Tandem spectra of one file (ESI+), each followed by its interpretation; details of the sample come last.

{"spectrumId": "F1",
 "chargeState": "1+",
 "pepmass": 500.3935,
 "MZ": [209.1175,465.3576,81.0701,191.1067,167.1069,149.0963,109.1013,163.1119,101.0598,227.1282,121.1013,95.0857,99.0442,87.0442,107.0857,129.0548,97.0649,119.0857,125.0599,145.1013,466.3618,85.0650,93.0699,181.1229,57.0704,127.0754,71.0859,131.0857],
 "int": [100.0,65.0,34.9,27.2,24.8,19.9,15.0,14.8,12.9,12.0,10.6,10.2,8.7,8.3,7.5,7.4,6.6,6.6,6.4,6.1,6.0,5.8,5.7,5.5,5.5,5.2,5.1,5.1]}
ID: C28H54NO6+; most likely C28H50O6 as [M+NH4]+. No structure assigned. A better scan would help confirm this. tR 5.9 min.
Peak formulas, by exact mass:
  57.0704 C4H9+
  71.0859 C5H11+
  81.0701 C6H9+
  85.0650 C5H9O+
  87.0442 C4H7O2+
  93.0699 C7H9+
  95.0857 C7H11+
  97.0649 C6H9O+
  99.0442 C5H7O2+
  101.0598 C5H9O2+
  107.0857 C8H11+
  109.1013 C8H13+
  119.0857 C9H11+
  125.0599 C7H9O2+
  127.0754 C7H11O2+
  129.0548 C6H9O3+
  131.0857 C10H11+
  145.1013 C11H13+
  149.0963 C10H13O+
  163.1119 C11H15O+
  167.1069 C10H15O2+
  181.1229 C11H17O2+
  191.1067 C12H15O2+
  209.1175 C12H17O3+
  227.1282 C12H19O4+
  465.3576 C28H49O5+ loss of H2O + NH3

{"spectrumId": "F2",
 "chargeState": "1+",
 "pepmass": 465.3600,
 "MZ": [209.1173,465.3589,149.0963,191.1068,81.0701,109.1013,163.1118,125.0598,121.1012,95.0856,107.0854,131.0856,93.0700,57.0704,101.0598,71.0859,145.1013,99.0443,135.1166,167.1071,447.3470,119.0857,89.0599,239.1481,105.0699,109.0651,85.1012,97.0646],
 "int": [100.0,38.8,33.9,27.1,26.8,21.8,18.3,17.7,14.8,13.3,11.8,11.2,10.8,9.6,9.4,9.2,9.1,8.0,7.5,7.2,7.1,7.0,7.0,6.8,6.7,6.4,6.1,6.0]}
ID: Best ion formula, uncertain: C28H49O5+. Possibly formed in the source. tR 5.9 min.
Peak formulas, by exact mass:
  57.0704 C4H9+
  71.0859 C5H11+
  81.0701 C6H9+
  85.1012 C6H13+
  93.0700 C7H9+
  95.0856 C7H11+
  97.0646 C6H9O+
  99.0443 C5H7O2+
  101.0598 C5H9O2+
  105.0699 C8H9+
  107.0854 C8H11+
  109.0651 C7H9O+
  109.1013 C8H13+
  119.0857 C9H11+
  125.0598 C7H9O2+
  131.0856 C10H11+
  145.1013 C11H13+
  149.0963 C10H13O+
  163.1118 C11H15O+
  167.1071 C10H15O2+
  191.1068 C12H15O2+
  209.1173 C12H17O3+
  447.3470 C28H47O4+ loss of H2O
  465.3589 precursor

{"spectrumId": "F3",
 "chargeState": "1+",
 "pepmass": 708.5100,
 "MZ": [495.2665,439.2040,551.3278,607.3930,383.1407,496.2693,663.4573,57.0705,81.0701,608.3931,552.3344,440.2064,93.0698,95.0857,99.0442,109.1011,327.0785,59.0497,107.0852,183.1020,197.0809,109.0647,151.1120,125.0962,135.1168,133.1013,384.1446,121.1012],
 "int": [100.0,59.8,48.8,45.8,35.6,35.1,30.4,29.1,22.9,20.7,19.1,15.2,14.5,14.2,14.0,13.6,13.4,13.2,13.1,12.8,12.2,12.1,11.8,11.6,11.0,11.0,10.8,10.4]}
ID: Low-mass fragments fit 151.1120 C10H15O+, 109.1011 C8H13+, 107.0852 C8H11+, 99.0442 C5H7O2+, 95.0857 C7H11+, 93.0698 C7H9+, 81.0701 C6H9+, 59.0497 C3H7O+, 57.0705 C4H9+. tR 5.9 min.

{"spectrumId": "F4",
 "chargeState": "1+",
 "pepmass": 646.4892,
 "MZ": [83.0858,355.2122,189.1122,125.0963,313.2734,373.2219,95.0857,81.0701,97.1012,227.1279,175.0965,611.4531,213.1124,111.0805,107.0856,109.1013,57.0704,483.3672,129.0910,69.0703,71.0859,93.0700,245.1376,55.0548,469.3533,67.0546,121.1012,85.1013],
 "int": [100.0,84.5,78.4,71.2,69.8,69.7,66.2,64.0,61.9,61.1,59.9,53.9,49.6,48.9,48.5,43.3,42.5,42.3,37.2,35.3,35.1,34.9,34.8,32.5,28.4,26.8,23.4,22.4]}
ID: Best ion formula, uncertain: C35H68NO9+. tR 5.9 min.
Peak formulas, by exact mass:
  55.0548 C4H7+
  57.0704 C4H9+
  67.0546 C5H7+
  69.0703 C5H9+
  71.0859 C5H11+
  81.0701 C6H9+
  83.0858 C6H11+
  85.1013 C6H13+
  93.0700 C7H9+
  95.0857 C7H11+
  97.1012 C7H13+
  107.0856 C8H11+
  109.1013 C8H13+
  111.0805 C7H11O+
  129.0910 C7H13O2+
  175.0965 C8H15O4+
  189.1122 C9H17O4+
  213.1124 C11H17O4+
  227.1279 C12H19O4+
  245.1376 C12H21O5+
  313.2734 C19H37O3+
  355.2122 C19H31O6+
  373.2219 C19H33O7+
  469.3533 C27H49O6+
  483.3672 C28H51O6+
  611.4531 C35H63O8+ loss of H2O + NH3

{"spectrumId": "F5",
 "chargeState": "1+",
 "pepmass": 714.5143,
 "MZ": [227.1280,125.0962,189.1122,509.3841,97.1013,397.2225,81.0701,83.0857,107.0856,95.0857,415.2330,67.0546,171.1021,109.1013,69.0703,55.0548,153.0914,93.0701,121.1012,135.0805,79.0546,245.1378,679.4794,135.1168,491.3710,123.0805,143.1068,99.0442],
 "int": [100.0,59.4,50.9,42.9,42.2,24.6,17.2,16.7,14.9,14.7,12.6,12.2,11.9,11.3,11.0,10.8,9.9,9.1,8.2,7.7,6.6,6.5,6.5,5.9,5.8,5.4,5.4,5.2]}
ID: Best ion formula, uncertain: C39H72NO10+. tR 5.9 min.
Peak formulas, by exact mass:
  55.0548 C4H7+
  67.0546 C5H7+
  69.0703 C5H9+
  79.0546 C6H7+
  81.0701 C6H9+
  83.0857 C6H11+
  93.0701 C7H9+
  95.0857 C7H11+
  97.1013 C7H13+
  99.0442 C5H7O2+
  107.0856 C8H11+
  109.1013 C8H13+
  135.0805 C9H11O+
  143.1068 C8H15O2+
  153.0914 C9H13O2+
  171.1021 C9H15O3+
  189.1122 C9H17O4+
  227.1280 C12H19O4+
  245.1378 C12H21O5+
  397.2225 C21H33O7+
  415.2330 C21H35O8+
  491.3710 C30H51O5+
  509.3841 C30H53O6+
  679.4794 C39H67O9+ loss of H2O + NH3

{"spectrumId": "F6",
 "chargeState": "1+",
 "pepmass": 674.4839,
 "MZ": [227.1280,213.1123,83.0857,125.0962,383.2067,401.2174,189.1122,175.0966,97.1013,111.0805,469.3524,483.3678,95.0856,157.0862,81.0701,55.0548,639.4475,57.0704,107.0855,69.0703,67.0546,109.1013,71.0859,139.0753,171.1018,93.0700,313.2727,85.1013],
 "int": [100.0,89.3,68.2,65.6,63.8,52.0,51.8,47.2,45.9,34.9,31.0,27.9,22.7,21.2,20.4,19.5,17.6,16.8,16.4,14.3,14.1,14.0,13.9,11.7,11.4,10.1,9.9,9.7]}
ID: Best ion formula, uncertain: C36H68NO10+. tR 5.8 min.
Peak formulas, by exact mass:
  55.0548 C4H7+
  57.0704 C4H9+
  67.0546 C5H7+
  69.0703 C5H9+
  71.0859 C5H11+
  81.0701 C6H9+
  83.0857 C6H11+
  85.1013 C6H13+
  93.0700 C7H9+
  95.0856 C7H11+
  97.1013 C7H13+
  107.0855 C8H11+
  109.1013 C8H13+
  111.0805 C7H11O+
  139.0753 C8H11O2+
  157.0862 C8H13O3+
  171.1018 C9H15O3+
  175.0966 C8H15O4+
  189.1122 C9H17O4+
  213.1123 C11H17O4+
  227.1280 C12H19O4+
  313.2727 C19H37O3+
  401.2174 C20H33O8+
  469.3524 C27H49O6+
  483.3678 C28H51O6+
  639.4475 C36H63O9+ loss of H2O + NH3

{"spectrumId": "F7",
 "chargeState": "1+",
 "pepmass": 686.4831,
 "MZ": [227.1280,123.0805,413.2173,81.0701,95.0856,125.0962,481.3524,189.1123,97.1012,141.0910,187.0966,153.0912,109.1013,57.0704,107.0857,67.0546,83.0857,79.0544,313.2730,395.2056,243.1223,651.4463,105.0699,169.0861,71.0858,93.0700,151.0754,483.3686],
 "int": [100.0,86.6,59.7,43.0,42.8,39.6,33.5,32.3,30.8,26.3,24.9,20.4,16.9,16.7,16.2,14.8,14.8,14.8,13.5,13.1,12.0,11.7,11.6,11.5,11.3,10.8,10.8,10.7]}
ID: Best ion formula, uncertain: C37H68NO10+. tR 5.9 min.
Peak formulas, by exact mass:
  57.0704 C4H9+
  67.0546 C5H7+
  71.0858 C5H11+
  79.0544 C6H7+
  81.0701 C6H9+
  83.0857 C6H11+
  93.0700 C7H9+
  95.0856 C7H11+
  97.1012 C7H13+
  105.0699 C8H9+
  107.0857 C8H11+
  109.1013 C8H13+
  141.0910 C8H13O2+
  151.0754 C9H11O2+
  153.0912 C9H13O2+
  169.0861 C9H13O3+
  187.0966 C9H15O4+
  189.1123 C9H17O4+
  227.1280 C12H19O4+
  243.1223 C12H19O5+
  313.2730 C19H37O3+
  413.2173 C21H33O8+
  481.3524 C28H49O6+
  483.3686 C28H51O6+
  651.4463 C37H63O9+ loss of H2O + NH3

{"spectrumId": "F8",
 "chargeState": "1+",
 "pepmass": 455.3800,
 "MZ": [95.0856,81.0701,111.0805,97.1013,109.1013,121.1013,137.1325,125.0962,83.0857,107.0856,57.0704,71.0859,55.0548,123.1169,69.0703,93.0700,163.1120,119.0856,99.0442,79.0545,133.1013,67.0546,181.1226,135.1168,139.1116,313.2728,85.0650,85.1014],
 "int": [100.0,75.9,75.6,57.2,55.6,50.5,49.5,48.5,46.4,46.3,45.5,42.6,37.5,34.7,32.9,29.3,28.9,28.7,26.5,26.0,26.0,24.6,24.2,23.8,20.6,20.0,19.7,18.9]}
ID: Low-mass fragments fit 163.1120 C11H15O+, 137.1325 C10H17+, 123.1169 C9H15+, 119.0856 C9H11+, 109.1013 C8H13+, 107.0856 C8H11+, 99.0442 C5H7O2+, 97.1013 C7H13+, 95.0856 C7H11+, 93.0700 C7H9+, 85.1014 C6H13+, 85.0650 C5H9O+, 83.0857 C6H11+, 81.0701 C6H9+, 79.0545 C6H7+, 71.0859 C5H11+, 69.0703 C5H9+, 67.0546 C5H7+, 57.0704 C4H9+, 55.0548 C4H7+. tR 5.8 min.

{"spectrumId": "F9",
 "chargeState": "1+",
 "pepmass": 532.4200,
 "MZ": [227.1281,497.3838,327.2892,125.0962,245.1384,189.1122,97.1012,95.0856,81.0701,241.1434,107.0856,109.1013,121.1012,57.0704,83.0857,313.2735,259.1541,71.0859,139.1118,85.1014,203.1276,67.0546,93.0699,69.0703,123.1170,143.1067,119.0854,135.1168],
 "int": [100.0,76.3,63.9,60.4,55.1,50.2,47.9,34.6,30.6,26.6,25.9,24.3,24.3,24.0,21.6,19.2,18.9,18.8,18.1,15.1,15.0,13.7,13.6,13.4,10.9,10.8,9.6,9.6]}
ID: Best ion formula, uncertain: C29H58NO7+. tR 5.9 min.
Peak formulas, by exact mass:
  57.0704 C4H9+
  67.0546 C5H7+
  69.0703 C5H9+
  71.0859 C5H11+
  81.0701 C6H9+
  83.0857 C6H11+
  85.1014 C6H13+
  93.0699 C7H9+
  95.0856 C7H11+
  97.1012 C7H13+
  107.0856 C8H11+
  109.1013 C8H13+
  119.0854 C9H11+
  123.1170 C9H15+
  139.1118 C9H15O+
  143.1067 C8H15O2+
  189.1122 C9H17O4+
  203.1276 C10H19O4+
  227.1281 C12H19O4+
  241.1434 C13H21O4+
  245.1384 C12H21O5+
  259.1541 C13H23O5+
  313.2735 C19H37O3+
  327.2892 C20H39O3+
  497.3838 C29H53O6+ loss of H2O + NH3

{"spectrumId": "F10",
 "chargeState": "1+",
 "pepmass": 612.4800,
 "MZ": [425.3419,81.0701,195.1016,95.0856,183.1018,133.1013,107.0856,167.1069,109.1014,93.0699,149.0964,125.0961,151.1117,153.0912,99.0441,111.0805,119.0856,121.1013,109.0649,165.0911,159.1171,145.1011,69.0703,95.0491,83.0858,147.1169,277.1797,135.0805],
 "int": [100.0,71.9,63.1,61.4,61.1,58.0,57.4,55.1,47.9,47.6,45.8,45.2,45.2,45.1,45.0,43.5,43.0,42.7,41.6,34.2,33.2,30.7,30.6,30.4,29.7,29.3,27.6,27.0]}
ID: Best ion formula, uncertain: C35H66NO7+. tR 5.9 min.
Peak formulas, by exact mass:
  69.0703 C5H9+
  81.0701 C6H9+
  83.0858 C6H11+
  93.0699 C7H9+
  95.0491 C6H7O+
  95.0856 C7H11+
  99.0441 C5H7O2+
  107.0856 C8H11+
  109.0649 C7H9O+
  109.1014 C8H13+
  111.0805 C7H11O+
  119.0856 C9H11+
  135.0805 C9H11O+
  145.1011 C11H13+
  149.0964 C10H13O+
  151.1117 C10H15O+
  153.0912 C9H13O2+
  159.1171 C12H15+
  165.0911 C10H13O2+
  167.1069 C10H15O2+
  183.1018 C10H15O3+
  195.1016 C11H15O3+
  277.1797 C17H25O3+

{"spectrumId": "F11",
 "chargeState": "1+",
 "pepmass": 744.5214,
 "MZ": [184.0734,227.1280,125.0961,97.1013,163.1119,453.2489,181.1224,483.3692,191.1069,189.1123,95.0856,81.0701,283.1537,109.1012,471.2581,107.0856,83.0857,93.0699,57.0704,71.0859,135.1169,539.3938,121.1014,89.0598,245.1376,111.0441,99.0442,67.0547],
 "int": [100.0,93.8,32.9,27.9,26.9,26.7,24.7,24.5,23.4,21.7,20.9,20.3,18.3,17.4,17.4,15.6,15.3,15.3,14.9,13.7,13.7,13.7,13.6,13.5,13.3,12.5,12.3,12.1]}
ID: Low-mass fragments fit 109.1012 C8H13+, 107.0856 C8H11+, 99.0442 C5H7O2+, 97.1013 C7H13+, 95.0856 C7H11+, 93.0699 C7H9+, 89.0598 C4H9O2+, 83.0857 C6H11+, 81.0701 C6H9+, 71.0859 C5H11+, 67.0547 C5H7+, 57.0704 C4H9+. Tentative formulas, best first: C47H70NO6+, score 0.14; C40H75NO9P+, score 0.09. tR 5.9 min.

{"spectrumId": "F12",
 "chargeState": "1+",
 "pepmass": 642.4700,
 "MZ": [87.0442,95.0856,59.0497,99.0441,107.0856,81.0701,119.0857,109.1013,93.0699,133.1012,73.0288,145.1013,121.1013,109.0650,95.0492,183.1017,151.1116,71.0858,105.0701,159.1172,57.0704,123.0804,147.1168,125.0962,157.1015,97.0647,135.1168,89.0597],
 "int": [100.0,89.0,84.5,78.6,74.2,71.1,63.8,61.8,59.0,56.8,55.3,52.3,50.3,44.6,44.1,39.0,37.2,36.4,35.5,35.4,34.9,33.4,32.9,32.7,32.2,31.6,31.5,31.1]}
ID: Low-mass fragments fit 159.1172 C12H15+, 157.1015 C12H13+, 145.1013 C11H13+, 119.0857 C9H11+, 109.1013 C8H13+, 109.0650 C7H9O+, 107.0856 C8H11+, 105.0701 C8H9+, 95.0856 C7H11+, 93.0699 C7H9+, 89.0597 C4H9O2+, 87.0442 C4H7O2+, 81.0701 C6H9+, 73.0288 C3H5O2+, 71.0858 C5H11+, 59.0497 C3H7O+, 57.0704 C4H9+. Tentative formulas, best first: C39H64NO6+, score 0.17. tR 5.9 min.

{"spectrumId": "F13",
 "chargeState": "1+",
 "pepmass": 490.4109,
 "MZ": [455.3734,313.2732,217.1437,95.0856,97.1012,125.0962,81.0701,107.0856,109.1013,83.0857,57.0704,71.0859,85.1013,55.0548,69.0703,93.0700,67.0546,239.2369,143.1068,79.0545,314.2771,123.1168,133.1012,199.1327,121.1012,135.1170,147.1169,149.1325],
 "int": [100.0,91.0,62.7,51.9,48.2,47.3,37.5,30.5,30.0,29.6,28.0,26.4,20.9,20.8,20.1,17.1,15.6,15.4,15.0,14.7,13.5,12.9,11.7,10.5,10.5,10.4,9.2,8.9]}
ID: Best ion formula, uncertain: C27H56NO6+. tR 5.8 min.
Peak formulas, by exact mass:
  55.0548 C4H7+
  57.0704 C4H9+
  67.0546 C5H7+
  69.0703 C5H9+
  71.0859 C5H11+
  79.0545 C6H7+
  81.0701 C6H9+
  83.0857 C6H11+
  85.1013 C6H13+
  93.0700 C7H9+
  95.0856 C7H11+
  97.1012 C7H13+
  107.0856 C8H11+
  109.1013 C8H13+
  123.1168 C9H15+
  143.1068 C8H15O2+
  149.1325 C11H17+
  199.1327 C11H19O3+
  217.1437 C11H21O4+
  239.2369 C16H31O+
  313.2732 C19H37O3+
  455.3734 C27H51O5+ loss of H2O + NH3

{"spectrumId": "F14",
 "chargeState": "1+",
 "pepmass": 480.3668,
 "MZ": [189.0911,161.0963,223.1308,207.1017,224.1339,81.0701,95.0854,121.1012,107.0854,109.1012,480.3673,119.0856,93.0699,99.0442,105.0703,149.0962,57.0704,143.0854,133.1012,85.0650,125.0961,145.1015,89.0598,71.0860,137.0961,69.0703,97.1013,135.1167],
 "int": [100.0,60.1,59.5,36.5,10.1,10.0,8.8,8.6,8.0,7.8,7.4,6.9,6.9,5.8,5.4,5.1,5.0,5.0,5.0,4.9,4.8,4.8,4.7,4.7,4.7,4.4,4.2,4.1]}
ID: Low-mass fragments fit 143.0854 C11H11+, 119.0856 C9H11+, 109.1012 C8H13+, 107.0854 C8H11+, 105.0703 C8H9+, 95.0854 C7H11+, 93.0699 C7H9+, 81.0701 C6H9+, 57.0704 C4H9+. tR 5.9 min.

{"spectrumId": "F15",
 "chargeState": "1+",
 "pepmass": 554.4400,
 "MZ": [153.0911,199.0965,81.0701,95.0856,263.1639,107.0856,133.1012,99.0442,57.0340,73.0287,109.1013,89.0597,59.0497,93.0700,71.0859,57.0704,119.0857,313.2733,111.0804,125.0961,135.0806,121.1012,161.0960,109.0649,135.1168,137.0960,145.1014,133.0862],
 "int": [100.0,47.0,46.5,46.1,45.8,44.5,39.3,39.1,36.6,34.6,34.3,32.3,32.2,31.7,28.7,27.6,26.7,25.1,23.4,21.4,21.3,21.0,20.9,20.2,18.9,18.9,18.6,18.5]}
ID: C32H60NO6+; most likely C32H56O6 as [M+NH4]+. No structure assigned. A better scan would help confirm this. tR 5.9 min.
Peak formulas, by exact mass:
  57.0340 C3H5O+
  57.0704 C4H9+
  59.0497 C3H7O+
  71.0859 C5H11+
  73.0287 C3H5O2+
  81.0701 C6H9+
  93.0700 C7H9+
  95.0856 C7H11+
  99.0442 C5H7O2+
  107.0856 C8H11+
  109.0649 C7H9O+
  109.1013 C8H13+
  111.0804 C7H11O+
  119.0857 C9H11+
  135.0806 C9H11O+
  137.0960 C9H13O+
  145.1014 C11H13+
  153.0911 C9H13O2+
  161.0960 C11H13O+
  199.0965 C10H15O4+
  263.1639 C16H23O3+
  313.2733 C19H37O3+

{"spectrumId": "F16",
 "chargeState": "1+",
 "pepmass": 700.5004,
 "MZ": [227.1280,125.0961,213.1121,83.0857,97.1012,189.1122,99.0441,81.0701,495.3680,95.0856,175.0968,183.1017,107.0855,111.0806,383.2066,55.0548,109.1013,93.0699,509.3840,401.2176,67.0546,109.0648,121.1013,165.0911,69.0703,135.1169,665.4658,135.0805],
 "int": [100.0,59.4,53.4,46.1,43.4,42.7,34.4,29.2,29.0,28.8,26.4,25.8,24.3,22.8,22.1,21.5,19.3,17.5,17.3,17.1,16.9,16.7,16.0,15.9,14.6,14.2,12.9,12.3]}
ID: Best ion formula, uncertain: C38H70NO10+. tR 5.9 min.
Peak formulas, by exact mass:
  55.0548 C4H7+
  67.0546 C5H7+
  69.0703 C5H9+
  81.0701 C6H9+
  83.0857 C6H11+
  93.0699 C7H9+
  95.0856 C7H11+
  97.1012 C7H13+
  99.0441 C5H7O2+
  107.0855 C8H11+
  109.0648 C7H9O+
  109.1013 C8H13+
  111.0806 C7H11O+
  135.0805 C9H11O+
  165.0911 C10H13O2+
  175.0968 C8H15O4+
  183.1017 C10H15O3+
  189.1122 C9H17O4+
  213.1121 C11H17O4+
  227.1280 C12H19O4+
  383.2066 C20H31O7+
  401.2176 C20H33O8+
  495.3680 C29H51O6+
  509.3840 C30H53O6+
  665.4658 C38H65O9+ loss of H2O + NH3

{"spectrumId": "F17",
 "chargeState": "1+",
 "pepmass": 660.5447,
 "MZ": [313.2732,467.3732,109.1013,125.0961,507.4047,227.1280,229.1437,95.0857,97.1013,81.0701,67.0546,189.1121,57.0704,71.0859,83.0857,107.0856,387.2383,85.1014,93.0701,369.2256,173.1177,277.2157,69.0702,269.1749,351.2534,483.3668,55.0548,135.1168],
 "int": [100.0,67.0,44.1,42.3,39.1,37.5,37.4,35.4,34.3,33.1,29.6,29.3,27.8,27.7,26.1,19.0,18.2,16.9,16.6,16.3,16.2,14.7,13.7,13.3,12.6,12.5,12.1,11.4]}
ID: Best ion formula, uncertain: C37H74NO8+. tR 5.9 min.
Peak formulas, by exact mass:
  55.0548 C4H7+
  57.0704 C4H9+
  67.0546 C5H7+
  69.0702 C5H9+
  71.0859 C5H11+
  81.0701 C6H9+
  83.0857 C6H11+
  85.1014 C6H13+
  93.0701 C7H9+
  95.0857 C7H11+
  97.1013 C7H13+
  107.0856 C8H11+
  109.1013 C8H13+
  173.1177 C9H17O3+
  189.1121 C9H17O4+
  227.1280 C12H19O4+
  229.1437 C12H21O4+
  269.1749 C15H25O4+
  277.2157 C18H29O2+
  313.2732 C19H37O3+
  351.2534 C21H35O4+

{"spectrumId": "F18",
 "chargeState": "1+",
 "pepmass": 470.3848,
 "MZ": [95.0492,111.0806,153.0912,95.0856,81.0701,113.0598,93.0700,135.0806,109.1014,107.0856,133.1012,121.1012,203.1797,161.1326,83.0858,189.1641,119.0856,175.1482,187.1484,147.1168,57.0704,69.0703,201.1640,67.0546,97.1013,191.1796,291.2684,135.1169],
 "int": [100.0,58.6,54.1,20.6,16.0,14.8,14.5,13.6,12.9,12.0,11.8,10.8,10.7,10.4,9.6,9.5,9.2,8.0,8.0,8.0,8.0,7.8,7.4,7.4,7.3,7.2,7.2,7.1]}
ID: Best ion formula, uncertain: C27H52NO5+. This ion alone may not settle the call. tR 5.9 min.
Peak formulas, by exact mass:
  57.0704 C4H9+
  67.0546 C5H7+
  69.0703 C5H9+
  81.0701 C6H9+
  83.0858 C6H11+
  93.0700 C7H9+
  95.0492 C6H7O+
  95.0856 C7H11+
  97.1013 C7H13+
  107.0856 C8H11+
  109.1014 C8H13+
  111.0806 C7H11O+
  113.0598 C6H9O2+
  119.0856 C9H11+
  135.0806 C9H11O+
  153.0912 C9H13O2+
  161.1326 C12H17+
  175.1482 C13H19+
  187.1484 C14H19+
  189.1641 C14H21+
  191.1796 C14H23+
  201.1640 C15H21+
  203.1797 C15H23+
  291.2684 C20H35O+

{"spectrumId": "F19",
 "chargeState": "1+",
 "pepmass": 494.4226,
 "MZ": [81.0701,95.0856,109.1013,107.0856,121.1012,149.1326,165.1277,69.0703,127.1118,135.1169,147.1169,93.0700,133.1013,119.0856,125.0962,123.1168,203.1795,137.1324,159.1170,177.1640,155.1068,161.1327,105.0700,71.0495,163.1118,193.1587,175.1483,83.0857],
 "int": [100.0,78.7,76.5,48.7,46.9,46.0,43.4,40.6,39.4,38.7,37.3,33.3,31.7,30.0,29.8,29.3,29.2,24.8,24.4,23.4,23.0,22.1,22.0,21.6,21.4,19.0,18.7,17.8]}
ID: Best ion formula, uncertain: C30H56NO4+. tR 5.9 min.
Peak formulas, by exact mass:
  69.0703 C5H9+
  71.0495 C4H7O+
  81.0701 C6H9+
  83.0857 C6H11+
  93.0700 C7H9+
  95.0856 C7H11+
  105.0700 C8H9+
  107.0856 C8H11+
  109.1013 C8H13+
  119.0856 C9H11+
  123.1168 C9H15+
  127.1118 C8H15O+
  137.1324 C10H17+
  149.1326 C11H17+
  155.1068 C9H15O2+
  159.1170 C12H15+
  161.1327 C12H17+
  163.1118 C11H15O+
  165.1277 C11H17O+
  175.1483 C13H19+
  177.1640 C13H21+
  193.1587 C13H21O+
  203.1795 C15H23+
Chance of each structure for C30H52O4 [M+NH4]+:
  CC(C)=CCCC(C)=CCCC(C)=CCCC(O)C1(C)CCC(C2(C)CCC(C(C)(C)O)O2)O1 0.08
  CC(C)=CCCC(C)=CCCC(C)(O)C1CCC(C2(C)CCC(C(C)(O)CCC=C(C)C)O2)O1 0.07
  not listed 0.85

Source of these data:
Organism: Homo sapiens
Mass spectrometer: Q Exactive
Study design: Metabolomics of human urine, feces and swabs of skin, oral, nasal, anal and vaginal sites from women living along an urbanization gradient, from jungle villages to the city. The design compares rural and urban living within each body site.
Run details: material: feces; clinical group: healthy; extract: ethanol-water (9:1); method: C18 positive ESI, Q Exactive
Title: Amerindians UrbanizationGradient
